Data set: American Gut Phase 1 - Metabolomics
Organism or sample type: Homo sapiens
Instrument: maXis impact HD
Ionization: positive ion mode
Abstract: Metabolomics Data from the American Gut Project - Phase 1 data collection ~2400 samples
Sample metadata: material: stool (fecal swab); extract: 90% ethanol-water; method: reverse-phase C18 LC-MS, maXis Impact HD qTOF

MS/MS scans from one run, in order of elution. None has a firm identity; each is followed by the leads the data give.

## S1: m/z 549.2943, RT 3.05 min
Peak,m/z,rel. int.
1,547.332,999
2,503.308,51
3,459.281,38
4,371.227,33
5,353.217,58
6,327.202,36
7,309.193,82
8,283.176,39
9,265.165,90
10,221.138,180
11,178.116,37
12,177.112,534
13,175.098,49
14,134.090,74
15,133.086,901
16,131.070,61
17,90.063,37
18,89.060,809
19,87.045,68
By mass alone: 131.070 C6H11O3+, 89.060 C4H9O2+, 87.045 C4H7O2+. Possible markers: 89.060 (polyethylene glycol unit).

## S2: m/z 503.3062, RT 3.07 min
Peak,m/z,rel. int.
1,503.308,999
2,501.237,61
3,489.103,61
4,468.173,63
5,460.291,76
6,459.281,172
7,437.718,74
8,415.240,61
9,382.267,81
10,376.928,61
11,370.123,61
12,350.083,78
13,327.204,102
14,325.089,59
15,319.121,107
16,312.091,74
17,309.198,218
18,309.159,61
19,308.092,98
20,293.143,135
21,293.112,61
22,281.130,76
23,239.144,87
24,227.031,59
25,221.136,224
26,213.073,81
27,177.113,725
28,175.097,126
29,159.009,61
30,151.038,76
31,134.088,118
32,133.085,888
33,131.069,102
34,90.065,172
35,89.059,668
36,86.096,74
[M+H]+ of C22H46O12, probably undecaethylene glycol, OCCOCCOCCOCCOCCOCCOCCOCCOCCOCCOCCO. Likely class: Organooxygen compounds. Confidence 0.83.
Structure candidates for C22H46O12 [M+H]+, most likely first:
- undecaethylene glycol, OCCOCCOCCOCCOCCOCCOCCOCCOCCOCCOCCO 0.83
- not listed 0.17
Fragment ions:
- 89.059 C4H9O2+ (*CCOCCO)
- 131.069 C6H11O3+
- 151.038 C8H7O3+
- 175.097 C8H15O4+
- 177.113 C8H17O4+ (*CCOCCOCCOCCO)
- 239.144 C17H19O+
- 459.281 C20H43O11+ (C2H4O lost)
- 503.308 C22H47O12+ precursor

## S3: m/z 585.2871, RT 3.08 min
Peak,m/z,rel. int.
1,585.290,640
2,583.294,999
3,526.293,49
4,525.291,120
Best ion formula, uncertain: C24H50KO13+. Another ion of the same compound would help confirm this.

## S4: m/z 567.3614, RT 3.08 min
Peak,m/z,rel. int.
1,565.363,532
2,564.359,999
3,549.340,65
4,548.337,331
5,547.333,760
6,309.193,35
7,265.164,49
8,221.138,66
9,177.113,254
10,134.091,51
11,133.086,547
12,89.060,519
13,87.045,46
By mass alone: 89.060 C4H9O2+. Possible markers: 89.060 (polyethylene glycol unit).

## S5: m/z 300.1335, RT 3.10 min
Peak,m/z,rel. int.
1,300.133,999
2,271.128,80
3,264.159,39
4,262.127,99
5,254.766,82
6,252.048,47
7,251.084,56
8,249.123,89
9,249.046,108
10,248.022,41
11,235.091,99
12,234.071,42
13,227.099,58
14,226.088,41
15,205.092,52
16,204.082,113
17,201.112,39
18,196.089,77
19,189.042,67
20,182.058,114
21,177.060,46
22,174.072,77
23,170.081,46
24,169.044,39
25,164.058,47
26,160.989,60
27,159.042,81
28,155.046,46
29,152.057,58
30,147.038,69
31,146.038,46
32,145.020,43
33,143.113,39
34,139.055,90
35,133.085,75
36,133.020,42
Best ion formula, uncertain: C11H19ClN7O+. A better scan would help confirm this.

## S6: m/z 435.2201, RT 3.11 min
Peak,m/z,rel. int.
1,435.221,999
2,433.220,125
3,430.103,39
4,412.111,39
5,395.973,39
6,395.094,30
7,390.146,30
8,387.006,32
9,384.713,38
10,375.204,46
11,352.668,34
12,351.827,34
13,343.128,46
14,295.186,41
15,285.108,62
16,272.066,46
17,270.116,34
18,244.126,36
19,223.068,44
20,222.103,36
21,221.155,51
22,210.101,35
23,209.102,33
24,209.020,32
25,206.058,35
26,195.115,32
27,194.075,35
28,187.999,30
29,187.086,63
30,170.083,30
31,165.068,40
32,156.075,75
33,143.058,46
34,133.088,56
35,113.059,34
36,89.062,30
Best ion formula, uncertain: C18H36NaO10+. Another ion of the same compound would help confirm this.

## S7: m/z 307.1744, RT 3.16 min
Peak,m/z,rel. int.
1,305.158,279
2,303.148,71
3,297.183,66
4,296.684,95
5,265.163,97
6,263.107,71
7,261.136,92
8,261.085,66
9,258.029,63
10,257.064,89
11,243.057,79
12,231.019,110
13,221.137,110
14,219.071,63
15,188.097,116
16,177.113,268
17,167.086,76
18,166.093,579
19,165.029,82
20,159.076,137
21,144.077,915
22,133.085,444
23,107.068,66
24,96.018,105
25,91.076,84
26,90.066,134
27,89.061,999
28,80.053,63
By mass alone: 159.076 C6H11N2O3+, 96.018 C3H2N3O+, 91.076 C4H11O2+.

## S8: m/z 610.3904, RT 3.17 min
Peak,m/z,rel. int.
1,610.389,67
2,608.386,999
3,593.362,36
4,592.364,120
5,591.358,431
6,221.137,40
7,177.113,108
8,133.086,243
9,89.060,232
By mass alone: 89.060 C4H9O2+. Possible markers: 89.060 (polyethylene glycol unit).

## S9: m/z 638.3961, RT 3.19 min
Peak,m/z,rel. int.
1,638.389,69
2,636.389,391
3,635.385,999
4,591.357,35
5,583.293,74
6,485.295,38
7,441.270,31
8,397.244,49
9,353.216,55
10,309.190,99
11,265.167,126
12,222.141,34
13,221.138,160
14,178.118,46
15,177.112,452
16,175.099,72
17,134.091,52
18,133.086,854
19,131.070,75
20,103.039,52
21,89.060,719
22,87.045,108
Likely formula C27H56O15 ([M+NH4]+, ion C27H60NO15+). Likely class: Organooxygen compounds. Confidence 0.89.
Structure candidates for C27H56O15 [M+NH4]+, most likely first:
- OCCOCCOCCOCCOCCOCCOCCOCCOCCOCCOCCOCCOCCOCO (in silico) 0.06
- OCCOCCOCCOCCOCCOCCOCCOCCOCCOCCOCCOCCOCC(O)CO (in silico) 0.05
- not listed 0.89
Fragment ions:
- 87.045 C4H7O2+
- 89.060 C4H9O2+
- 103.039 C4H7O3+
- 131.070 C6H11O3+
- 177.112 C8H17O4+
- 221.138 C10H21O5+
- 265.167 C15H23NO3+•
- 309.190 C14H29O7+
- 638.389 C27H60NO15+ precursor

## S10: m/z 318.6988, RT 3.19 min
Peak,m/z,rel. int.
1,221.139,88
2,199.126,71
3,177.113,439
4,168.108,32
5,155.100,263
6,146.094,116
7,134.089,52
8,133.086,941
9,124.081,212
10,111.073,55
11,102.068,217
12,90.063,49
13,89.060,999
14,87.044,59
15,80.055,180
By mass alone: 89.060 C4H9O2+, 87.044 C4H7O2+. Possible markers: 89.060 (polyethylene glycol unit).

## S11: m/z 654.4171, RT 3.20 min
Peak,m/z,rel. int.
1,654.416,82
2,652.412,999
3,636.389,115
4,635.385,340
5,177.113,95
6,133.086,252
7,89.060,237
[M+NH4]+ of C28H58O15, probably HO-PEG14-OH, OCCOCCOCCOCCOCCOCCOCCOCCOCCOCCOCCOCCOCCOCCO. What was isolated is the M+2 isotope of that ion. Confidence 0.71.

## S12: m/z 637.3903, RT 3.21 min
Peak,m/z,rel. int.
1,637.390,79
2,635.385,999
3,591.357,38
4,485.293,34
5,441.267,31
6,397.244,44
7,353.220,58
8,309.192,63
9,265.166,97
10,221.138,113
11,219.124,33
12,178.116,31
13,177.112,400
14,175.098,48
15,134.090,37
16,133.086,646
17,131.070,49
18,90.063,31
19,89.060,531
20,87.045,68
[M+H]+ of C28H58O15; a weak lead is HO-PEG14-OH, OCCOCCOCCOCCOCCOCCOCCOCCOCCOCCOCCOCCOCCOCCO or something close to it. What was isolated is the M+2 isotope of that ion. Confidence 0.55.

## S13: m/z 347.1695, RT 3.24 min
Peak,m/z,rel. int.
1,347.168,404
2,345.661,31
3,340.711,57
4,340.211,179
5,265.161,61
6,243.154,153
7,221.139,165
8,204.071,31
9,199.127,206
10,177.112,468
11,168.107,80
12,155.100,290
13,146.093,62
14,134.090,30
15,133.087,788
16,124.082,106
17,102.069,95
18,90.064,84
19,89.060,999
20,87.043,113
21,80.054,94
By mass alone: 89.060 C4H9O2+, 87.043 C4H7O2+. Possible markers: 89.060 (polyethylene glycol unit). Tentative formulas, best first: C16H27O8+, score 0.18.

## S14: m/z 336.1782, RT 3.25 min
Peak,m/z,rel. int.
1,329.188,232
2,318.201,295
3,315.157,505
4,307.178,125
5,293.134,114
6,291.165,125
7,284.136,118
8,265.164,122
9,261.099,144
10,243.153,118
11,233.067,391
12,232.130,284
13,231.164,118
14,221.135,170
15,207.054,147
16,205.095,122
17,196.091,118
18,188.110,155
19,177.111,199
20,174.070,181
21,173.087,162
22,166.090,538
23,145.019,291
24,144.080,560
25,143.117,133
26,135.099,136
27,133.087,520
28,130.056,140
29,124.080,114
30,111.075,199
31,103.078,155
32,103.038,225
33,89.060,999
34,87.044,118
By mass alone: 144.080 C10H10N+, 103.038 C4H7O3+, 89.060 C4H9O2+, 87.044 C4H7O2+. Possible markers: 89.060 (polyethylene glycol unit).

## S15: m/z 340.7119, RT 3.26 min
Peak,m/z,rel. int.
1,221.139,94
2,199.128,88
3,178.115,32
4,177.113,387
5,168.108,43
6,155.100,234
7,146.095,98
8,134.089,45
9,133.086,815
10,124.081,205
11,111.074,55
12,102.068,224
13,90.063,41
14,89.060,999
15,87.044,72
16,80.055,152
By mass alone: 89.060 C4H9O2+, 87.044 C4H7O2+. Possible markers: 89.060 (polyethylene glycol unit).

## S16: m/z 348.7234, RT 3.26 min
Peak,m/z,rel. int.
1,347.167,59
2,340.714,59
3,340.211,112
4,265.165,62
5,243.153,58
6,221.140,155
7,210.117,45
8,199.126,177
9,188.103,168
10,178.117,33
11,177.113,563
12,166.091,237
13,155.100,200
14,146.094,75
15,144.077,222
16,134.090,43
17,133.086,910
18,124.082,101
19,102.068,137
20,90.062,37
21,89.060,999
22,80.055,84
By mass alone: 89.060 C4H9O2+. Possible markers: 89.060 (polyethylene glycol unit).
